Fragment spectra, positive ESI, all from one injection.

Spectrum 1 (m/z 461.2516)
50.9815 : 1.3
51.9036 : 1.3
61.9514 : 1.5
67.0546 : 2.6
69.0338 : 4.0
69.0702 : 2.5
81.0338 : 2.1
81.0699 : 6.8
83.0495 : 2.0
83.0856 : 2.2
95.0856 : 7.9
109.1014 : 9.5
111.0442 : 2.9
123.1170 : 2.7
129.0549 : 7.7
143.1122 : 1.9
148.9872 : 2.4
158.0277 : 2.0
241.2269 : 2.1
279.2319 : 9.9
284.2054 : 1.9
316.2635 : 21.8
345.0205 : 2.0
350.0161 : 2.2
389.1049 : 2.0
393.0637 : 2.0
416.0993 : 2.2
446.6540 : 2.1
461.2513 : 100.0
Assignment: Best ion formula, uncertain: C24H38NaO7+. Another ion of the same compound would help confirm this. Retention time: 269 s.
Assigned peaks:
  461.2513 = precursor
  279.2319 = C18H31O2+
  129.0549 = C6H9O3+
  123.1170 = C9H15+
  111.0442 = C6H7O2+
  109.1014 = C8H13+
  95.0856 = C7H11+
  83.0856 = C6H11+
  83.0495 = C5H7O+
  81.0699 = C6H9+
  81.0338 = C5H5O+
  69.0702 = C5H9+
  69.0338 = C4H5O+
  67.0546 = C5H7+

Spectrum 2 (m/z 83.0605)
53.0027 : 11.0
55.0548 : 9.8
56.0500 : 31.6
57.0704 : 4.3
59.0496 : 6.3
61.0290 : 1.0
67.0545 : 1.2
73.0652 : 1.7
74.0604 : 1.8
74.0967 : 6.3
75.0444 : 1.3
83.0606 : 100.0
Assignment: Likely formula C4H6N2 ([M+H]+, ion C4H7N2+). Retention time: 283 s.

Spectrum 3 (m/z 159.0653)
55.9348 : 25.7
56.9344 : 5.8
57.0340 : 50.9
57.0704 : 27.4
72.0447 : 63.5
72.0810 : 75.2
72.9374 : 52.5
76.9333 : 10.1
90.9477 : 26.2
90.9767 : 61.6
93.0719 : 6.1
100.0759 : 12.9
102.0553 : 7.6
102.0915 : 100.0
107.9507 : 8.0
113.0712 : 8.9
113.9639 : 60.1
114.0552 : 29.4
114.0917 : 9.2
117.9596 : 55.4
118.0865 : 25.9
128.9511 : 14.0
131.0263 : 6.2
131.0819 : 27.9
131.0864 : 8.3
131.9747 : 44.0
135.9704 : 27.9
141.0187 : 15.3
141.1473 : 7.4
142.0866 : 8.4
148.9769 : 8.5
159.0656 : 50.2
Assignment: Ion formula C7H11O4+; adduct and structure open. May be an in-source fragment. Much of the strong signal is not assigned to this ion. Retention time: 280 s.

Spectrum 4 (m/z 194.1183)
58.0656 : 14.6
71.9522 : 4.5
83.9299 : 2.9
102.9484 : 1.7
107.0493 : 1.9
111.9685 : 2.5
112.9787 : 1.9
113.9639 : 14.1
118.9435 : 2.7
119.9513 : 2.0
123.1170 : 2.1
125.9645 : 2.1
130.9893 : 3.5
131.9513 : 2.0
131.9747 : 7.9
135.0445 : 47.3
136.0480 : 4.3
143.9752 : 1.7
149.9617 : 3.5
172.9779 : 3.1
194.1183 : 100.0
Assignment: [M]+ of C11H16NO2; best candidate, uncertain: (4-carboxyphenyl)methyl-trimethylazanium, C[N+](C)(C)Cc1ccc(C(=O)O)cc1. Retention time: 273 s.
Ranked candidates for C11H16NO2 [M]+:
  (4-carboxyphenyl)methyl-trimethylazanium, C[N+](C)(C)Cc1ccc(C(=O)O)cc1 (0.58)
  something else (0.42)
Assigned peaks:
  194.1183 = precursor
  135.0445 = C8H7O2+
  123.1170 = C9H15+
  58.0656 = C3H8N+

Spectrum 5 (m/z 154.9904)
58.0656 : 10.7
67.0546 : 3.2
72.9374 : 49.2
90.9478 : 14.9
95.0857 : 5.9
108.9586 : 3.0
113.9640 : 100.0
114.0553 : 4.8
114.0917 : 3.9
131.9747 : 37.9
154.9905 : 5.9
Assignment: Likely inorganic or metal-containing ion. Retention time: 282 s.

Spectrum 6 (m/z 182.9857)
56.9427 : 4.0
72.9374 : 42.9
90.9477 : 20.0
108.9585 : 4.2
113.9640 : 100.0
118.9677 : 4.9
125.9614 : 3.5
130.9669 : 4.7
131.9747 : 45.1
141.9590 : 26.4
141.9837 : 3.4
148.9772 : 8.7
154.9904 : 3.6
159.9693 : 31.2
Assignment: Likely inorganic or metal-containing ion. Retention time: 272 s.

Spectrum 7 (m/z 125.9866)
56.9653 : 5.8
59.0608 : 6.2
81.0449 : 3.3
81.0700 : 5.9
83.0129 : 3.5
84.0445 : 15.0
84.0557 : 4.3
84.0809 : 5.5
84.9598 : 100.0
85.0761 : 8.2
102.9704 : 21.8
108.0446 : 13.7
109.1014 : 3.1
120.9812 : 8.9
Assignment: Likely calcium adduct ion: CaC3H4NO2+. Retention time: 267 s.

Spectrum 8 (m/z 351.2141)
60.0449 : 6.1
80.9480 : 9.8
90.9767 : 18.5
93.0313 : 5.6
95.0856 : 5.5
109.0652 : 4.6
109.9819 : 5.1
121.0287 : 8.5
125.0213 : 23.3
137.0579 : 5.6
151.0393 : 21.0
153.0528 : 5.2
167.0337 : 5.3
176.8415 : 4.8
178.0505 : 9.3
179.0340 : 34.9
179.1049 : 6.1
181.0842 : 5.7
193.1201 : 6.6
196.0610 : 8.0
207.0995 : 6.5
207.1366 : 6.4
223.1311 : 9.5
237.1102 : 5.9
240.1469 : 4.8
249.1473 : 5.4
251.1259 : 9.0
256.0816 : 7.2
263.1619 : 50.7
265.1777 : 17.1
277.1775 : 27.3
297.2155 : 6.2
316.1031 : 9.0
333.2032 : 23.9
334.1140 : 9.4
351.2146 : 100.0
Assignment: Best ion formula, uncertain: C18H32NaO5+. Retention time: 282 s.
Assigned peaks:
  351.2146 = precursor
  333.2032 = C18H30NaO4+
  277.1775 = C15H26NaO3+
  265.1777 = C14H26NaO3+
  263.1619 = C14H24NaO3+
  251.1259 = C12H20NaO4+
  249.1473 = C13H22NaO3+
  237.1102 = C11H18NaO4+
  223.1311 = C11H20NaO3+
  207.1366 = C11H20NaO2+
  207.0995 = C10H16NaO3+
  193.1201 = C10H18NaO2+
  181.0842 = C8H14NaO3+
  179.1049 = C9H16NaO2+
  153.0528 = C6H10NaO3+
  151.0393 = C8H7O3+
  137.0579 = C6H10NaO2+
  125.0213 = C4H6NaO3+
  121.0287 = C7H5O2+
  109.0652 = C7H9O+
  95.0856 = C7H11+
  93.0313 = C4H6NaO+

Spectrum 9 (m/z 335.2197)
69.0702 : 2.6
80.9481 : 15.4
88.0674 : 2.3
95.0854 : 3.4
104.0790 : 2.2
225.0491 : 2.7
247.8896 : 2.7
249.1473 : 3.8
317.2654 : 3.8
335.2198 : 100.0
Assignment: Ion formula C18H32NaO4+; adduct and structure open. Another ion of the same compound would help confirm this. Retention time: 278 s.

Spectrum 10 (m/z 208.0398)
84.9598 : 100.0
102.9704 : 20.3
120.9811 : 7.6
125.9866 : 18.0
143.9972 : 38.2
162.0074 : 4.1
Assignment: Likely calcium adduct ion: CaC7H10N3O2+. Retention time: 270 s.

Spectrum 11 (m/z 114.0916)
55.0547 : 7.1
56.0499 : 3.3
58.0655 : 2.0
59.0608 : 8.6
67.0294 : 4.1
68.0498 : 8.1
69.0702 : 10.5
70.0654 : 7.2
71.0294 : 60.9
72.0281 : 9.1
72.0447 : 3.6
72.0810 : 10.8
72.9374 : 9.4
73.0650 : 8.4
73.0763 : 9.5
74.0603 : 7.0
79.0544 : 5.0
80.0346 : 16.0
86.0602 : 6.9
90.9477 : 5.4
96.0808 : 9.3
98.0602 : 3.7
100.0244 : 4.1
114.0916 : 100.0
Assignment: Likely formula C6H11NO ([M+H]+, ion C6H12NO+). Retention time: 274 s.

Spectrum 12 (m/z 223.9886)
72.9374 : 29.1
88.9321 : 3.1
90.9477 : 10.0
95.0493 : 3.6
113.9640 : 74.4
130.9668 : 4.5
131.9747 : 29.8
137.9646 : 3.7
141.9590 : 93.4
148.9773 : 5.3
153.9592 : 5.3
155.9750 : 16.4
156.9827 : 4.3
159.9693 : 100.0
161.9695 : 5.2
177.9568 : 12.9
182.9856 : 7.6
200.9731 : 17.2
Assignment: Likely inorganic or metal-containing ion. Retention time: 279 s.

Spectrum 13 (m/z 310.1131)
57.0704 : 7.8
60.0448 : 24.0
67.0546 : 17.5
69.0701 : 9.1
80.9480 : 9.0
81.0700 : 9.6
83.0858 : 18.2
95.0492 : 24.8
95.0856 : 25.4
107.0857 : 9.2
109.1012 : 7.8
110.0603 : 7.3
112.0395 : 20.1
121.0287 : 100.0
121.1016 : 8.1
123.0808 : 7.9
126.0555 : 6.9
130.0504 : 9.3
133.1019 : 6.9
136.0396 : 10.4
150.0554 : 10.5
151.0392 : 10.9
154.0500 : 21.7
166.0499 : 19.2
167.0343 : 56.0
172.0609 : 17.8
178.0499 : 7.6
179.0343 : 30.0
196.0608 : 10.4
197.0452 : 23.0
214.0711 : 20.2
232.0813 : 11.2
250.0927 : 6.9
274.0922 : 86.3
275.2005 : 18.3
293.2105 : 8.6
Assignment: [M+H]+ of C11H19NO9; a weak lead is N-acetylneuraminate, CC(=O)NC1C(O)CC(O)(C(=O)O)OC1C(O)C(O)CO or something close to it. Class: Organooxygen compounds. Retention time: 264 s.
Ranked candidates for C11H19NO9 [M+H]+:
  N-acetylneuraminate, CC(=O)NC1C(O)CC(O)(C(=O)O)OC1C(O)C(O)CO (0.39)
  Aceneuramic acid, CC(=O)NC(C(O)CC(=O)C(=O)O)C(O)C(O)C(O)CO (0.21)
  CC(=O)NC1C(O)CC(O)(C(=O)O)OC(CO)C(O)C1O (0.06)
  CC(=O)NC(C(O)C(O)CO)C1OC(O)(C(=O)O)CC1O (0.05)
  CC(=O)NC1C(O)CC(O)(C(=O)O)OC(C(O)CO)C1O (0.05)
  something else (0.24)
Assigned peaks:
  274.0922 = C11H16NO7+
  250.0927 = C9H16NO7+
  232.0813 = C9H14NO6+
  214.0711 = C9H12NO5+
  197.0452 = C9H9O5+
  196.0608 = C9H10NO4+
  179.0343 = C9H7O4+
  178.0499 = C9H8NO3+
  172.0609 = C7H10NO4+
  167.0343 = C8H7O4+
  166.0499 = C8H8NO3+
  154.0500 = C7H8NO3+
  151.0392 = C8H7O3+
  150.0554 = C8H8NO2+
  136.0396 = C7H6NO2+
  133.1019 = C10H13+
  130.0504 = C5H8NO3+
  126.0555 = C6H8NO2+
  123.0808 = C8H11O+
  121.1016 = C9H13+
  121.0287 = C7H5O2+
  112.0395 = C5H6NO2+
  110.0603 = C6H8NO+
  109.1012 = C8H13+
  107.0857 = C8H11+
  95.0856 = C7H11+
  95.0492 = C6H7O+
  83.0858 = C6H11+
  81.0700 = C6H9+
  69.0701 = C5H9+
  67.0546 = C5H7+
  60.0448 = C2H6NO+
  57.0704 = C4H9+

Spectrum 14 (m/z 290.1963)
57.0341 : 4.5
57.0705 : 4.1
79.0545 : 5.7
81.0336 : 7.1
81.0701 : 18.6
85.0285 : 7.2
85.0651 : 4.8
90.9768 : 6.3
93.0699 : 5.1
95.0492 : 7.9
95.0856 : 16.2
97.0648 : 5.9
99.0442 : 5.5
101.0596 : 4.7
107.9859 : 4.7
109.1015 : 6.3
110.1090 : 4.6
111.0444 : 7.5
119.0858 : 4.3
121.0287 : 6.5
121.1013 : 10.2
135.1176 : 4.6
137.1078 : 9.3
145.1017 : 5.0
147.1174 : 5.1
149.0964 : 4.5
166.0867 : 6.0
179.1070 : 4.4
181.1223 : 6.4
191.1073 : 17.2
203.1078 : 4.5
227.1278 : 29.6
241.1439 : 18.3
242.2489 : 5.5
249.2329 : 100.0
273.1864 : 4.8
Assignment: Best ion formula, uncertain: C14H28NO5+. A better scan would help confirm this. Retention time: 277 s.
Assigned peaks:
  241.1439 = C13H21O4+
  227.1278 = C12H19O4+
  191.1073 = C12H15O2+
  181.1223 = C11H17O2+
  179.1070 = C11H15O2+
  149.0964 = C10H13O+
  147.1174 = C11H15+
  145.1017 = C11H13+
  135.1176 = C10H15+
  121.1013 = C9H13+
  121.0287 = C7H5O2+
  119.0858 = C9H11+
  111.0444 = C6H7O2+
  109.1015 = C8H13+
  101.0596 = C5H9O2+
  99.0442 = C5H7O2+
  97.0648 = C6H9O+
  95.0856 = C7H11+
  95.0492 = C6H7O+
  93.0699 = C7H9+
  85.0651 = C5H9O+
  85.0285 = C4H5O2+
  81.0701 = C6H9+
  81.0336 = C5H5O+
  79.0545 = C6H7+
  57.0705 = C4H9+
  57.0341 = C3H5O+

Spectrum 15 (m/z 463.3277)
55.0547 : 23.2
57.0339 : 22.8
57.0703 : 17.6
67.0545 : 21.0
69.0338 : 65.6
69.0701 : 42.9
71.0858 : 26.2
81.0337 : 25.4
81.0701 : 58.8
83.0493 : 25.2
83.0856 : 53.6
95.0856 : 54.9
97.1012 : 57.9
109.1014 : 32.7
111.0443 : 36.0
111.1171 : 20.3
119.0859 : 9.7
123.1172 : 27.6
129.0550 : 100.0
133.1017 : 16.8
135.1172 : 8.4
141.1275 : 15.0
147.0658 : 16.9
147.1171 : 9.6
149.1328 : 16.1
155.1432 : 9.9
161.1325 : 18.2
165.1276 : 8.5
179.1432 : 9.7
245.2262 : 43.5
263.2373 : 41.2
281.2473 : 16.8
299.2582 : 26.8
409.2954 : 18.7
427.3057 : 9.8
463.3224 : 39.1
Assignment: Likely formula C24H46O8 ([M+H]+, ion C24H47O8+). Class: Fatty Acyls. Retention time: 274 s.
Ranked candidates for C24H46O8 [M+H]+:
  CCCCCCCCC1OC1CCCCCCCC(=O)OCC(O)C(O)C(O)C(O)CO (0.09)
  CCCCCCCCC(O)C(O)CCCCCCCC(=O)OCC(O)C1OCC(O)C1O (in silico) (0.07)
  something else (0.84)
Assigned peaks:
  463.3224 = precursor
  427.3057 = C24H43O6+
  409.2954 = C24H41O5+
  299.2582 = C18H35O3+
  281.2473 = C18H33O2+
  245.2262 = C18H29+
  179.1432 = C12H19O+
  165.1276 = C11H17O+
  161.1325 = C12H17+
  155.1432 = C10H19O+
  149.1328 = C11H17+
  147.1171 = C11H15+
  147.0658 = C6H11O4+
  141.1275 = C9H17O+
  135.1172 = C10H15+
  133.1017 = C10H13+
  129.0550 = C6H9O3+
  123.1172 = C9H15+
  119.0859 = C9H11+
  111.1171 = C8H15+
  111.0443 = C6H7O2+
  109.1014 = C8H13+
  97.1012 = C7H13+
  95.0856 = C7H11+
  83.0856 = C6H11+
  83.0493 = C5H7O+
  81.0701 = C6H9+
  81.0337 = C5H5O+
  71.0858 = C5H11+
  69.0701 = C5H9+
  69.0338 = C4H5O+
  67.0545 = C5H7+
  57.0703 = C4H9+
  57.0339 = C3H5O+
  55.0547 = C4H7+

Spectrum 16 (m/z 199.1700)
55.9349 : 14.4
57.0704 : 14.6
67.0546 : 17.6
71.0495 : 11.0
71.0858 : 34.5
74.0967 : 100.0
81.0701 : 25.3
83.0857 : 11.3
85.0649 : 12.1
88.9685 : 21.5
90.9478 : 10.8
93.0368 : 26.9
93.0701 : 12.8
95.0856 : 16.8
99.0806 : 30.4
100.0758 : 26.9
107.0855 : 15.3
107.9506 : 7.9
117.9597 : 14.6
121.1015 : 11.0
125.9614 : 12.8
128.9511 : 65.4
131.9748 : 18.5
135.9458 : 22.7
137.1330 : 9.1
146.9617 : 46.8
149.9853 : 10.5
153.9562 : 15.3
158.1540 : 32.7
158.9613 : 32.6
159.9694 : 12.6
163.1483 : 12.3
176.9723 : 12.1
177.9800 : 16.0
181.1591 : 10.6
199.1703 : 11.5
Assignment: Ion formula C12H23O2+; adduct and structure open. Much of the strong signal is not assigned to this ion. Retention time: 269 s.

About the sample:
Species: Mus musculus
MS platform: Q Exactive
Run details: material: blood plasma; time: 10 weeks
Project: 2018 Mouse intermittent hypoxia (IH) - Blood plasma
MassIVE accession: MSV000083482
